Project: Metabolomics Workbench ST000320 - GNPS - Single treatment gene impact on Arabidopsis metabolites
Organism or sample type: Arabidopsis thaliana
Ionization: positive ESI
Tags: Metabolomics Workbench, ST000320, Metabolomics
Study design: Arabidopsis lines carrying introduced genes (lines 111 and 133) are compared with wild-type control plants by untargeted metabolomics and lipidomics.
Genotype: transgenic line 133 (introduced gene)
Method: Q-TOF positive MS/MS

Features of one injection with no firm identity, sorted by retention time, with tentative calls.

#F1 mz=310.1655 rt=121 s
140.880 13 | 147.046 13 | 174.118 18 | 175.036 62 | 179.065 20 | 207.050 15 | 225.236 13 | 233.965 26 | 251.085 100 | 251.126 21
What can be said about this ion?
Ion formula C16H24NO5+; adduct and structure open. Much of the strong signal is not assigned to this ion.

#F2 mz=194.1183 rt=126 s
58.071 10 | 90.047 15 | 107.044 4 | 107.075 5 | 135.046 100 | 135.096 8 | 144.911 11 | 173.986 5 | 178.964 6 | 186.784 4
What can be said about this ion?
Tentative composition C11H16NO2+. Much of the strong signal is not assigned to this ion.

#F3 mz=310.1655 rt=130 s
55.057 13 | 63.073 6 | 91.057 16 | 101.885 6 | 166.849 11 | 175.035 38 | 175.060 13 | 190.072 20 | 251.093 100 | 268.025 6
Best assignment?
Ion formula C16H24NO5+; adduct and structure open.

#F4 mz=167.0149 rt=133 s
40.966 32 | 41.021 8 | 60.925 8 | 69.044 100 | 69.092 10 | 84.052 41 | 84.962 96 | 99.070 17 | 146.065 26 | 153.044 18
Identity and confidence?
Reads as inorganic or metal-containing ion. This scan alone may not settle the call.

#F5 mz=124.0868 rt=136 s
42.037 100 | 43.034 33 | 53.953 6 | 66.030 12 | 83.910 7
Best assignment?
Tentative composition C6H10N3+. Much of the strong signal is not assigned to this ion.

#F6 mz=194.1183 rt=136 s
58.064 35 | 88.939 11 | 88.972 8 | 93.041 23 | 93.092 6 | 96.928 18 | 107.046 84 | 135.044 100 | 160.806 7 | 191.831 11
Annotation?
Tentative composition C11H16NO2+. This scan alone may not settle the call. Much of the strong signal is not assigned to this ion.

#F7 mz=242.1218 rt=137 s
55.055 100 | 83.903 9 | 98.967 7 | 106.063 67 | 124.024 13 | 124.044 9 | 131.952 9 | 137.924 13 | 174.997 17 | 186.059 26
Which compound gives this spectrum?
Neutral losses: C4H8 to 186.059. Small ions: 55.055 C4H7+. No formula scored well. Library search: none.

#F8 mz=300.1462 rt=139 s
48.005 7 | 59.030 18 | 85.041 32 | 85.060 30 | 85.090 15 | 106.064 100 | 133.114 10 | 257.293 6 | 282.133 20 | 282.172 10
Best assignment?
Neutral losses: H2O to 282.133. Small ions: 106.064 C7H8N+. No formula scored well. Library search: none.
